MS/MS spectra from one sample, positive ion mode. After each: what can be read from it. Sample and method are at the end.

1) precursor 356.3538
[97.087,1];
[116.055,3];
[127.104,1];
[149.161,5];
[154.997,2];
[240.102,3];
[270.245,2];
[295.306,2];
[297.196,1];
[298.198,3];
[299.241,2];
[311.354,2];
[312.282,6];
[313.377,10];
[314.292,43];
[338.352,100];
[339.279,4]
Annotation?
Ion formula probably C22H46NO2+. Some main peaks are unassigned, so the spectrum may be mixed. RT 1546 s.

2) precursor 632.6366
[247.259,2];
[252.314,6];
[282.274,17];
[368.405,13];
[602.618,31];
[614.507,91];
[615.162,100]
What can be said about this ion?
Ion formula C42H82NO2+; adduct and structure open. This scan alone may not settle the call. Some main peaks are unassigned, so the spectrum may be mixed. RT 1528 s.

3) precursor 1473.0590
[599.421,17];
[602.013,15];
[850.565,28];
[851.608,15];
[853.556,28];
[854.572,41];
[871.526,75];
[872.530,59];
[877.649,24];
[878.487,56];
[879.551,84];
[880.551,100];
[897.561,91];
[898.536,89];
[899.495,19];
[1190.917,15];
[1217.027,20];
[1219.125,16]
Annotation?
Ion formula probably C81H152NO17P2+. Some main peaks are unassigned, so the spectrum may be mixed. RT 1535 s.

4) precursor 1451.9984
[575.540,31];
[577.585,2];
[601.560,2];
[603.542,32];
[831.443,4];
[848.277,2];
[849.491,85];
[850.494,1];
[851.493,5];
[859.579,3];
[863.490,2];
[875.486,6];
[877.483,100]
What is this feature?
Ion formula probably C79H146NaO17P2+. This scan alone may not settle the call. Some main peaks are unassigned, so the spectrum may be mixed. RT 1531 s.

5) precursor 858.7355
[184.037,100] (C4H11NO5P+);
[281.205,7];
[575.540,12];
[576.510,5];
[594.575,3];
[599.691,4];
[600.726,4];
[601.510,15];
[602.554,6];
[603.585,2];
[717.663,9];
[797.801,3];
[798.686,12];
[799.796,2];
[800.748,2];
[816.698,2];
[840.069,2];
[840.895,3]
What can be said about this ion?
Likely the lipid PC O-42:1 (C50H100NO7P, [M+H]+). This scan alone may not settle the call. RT 1551 s.

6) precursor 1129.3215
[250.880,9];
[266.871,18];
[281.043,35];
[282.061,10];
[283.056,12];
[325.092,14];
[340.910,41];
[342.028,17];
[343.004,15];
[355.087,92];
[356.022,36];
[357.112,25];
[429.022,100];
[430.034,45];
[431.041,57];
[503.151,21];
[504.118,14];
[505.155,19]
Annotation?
Likely siloxane background ion. This scan alone may not settle the call. RT 1542 s.

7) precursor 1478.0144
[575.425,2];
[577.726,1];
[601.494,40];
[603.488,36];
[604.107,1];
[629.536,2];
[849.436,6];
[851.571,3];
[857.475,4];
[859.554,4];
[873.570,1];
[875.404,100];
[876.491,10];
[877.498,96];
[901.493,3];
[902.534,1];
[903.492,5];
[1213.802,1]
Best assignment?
Ion formula probably C81H148NaO17P2+. This scan alone may not settle the call. Some main peaks are unassigned, so the spectrum may be mixed. RT 1538 s.

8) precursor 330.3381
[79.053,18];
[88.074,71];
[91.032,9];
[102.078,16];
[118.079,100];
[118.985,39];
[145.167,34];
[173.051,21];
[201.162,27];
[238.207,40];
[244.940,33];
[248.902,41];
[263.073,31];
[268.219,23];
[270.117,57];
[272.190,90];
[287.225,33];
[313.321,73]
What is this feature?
Ion formula probably C20H44NO2+. Some main peaks are unassigned, so the spectrum may be mixed. RT 1544 s.

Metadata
Sample origin: Homo sapiens
Acquired on: LTQ Orbitrap Velos
Preparation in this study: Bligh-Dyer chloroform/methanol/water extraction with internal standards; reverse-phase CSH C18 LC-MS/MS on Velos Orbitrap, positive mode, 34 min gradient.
Time: 48 h
Strain: HEK293T
Treatment: viral protein NSP2 plasmid
Material: cells
Data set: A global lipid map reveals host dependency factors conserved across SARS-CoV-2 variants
Keywords: SARS-CoV-2, coronavirus, COVID-19, lipidomics, triacylglycerol, lipid droplets
MassIVE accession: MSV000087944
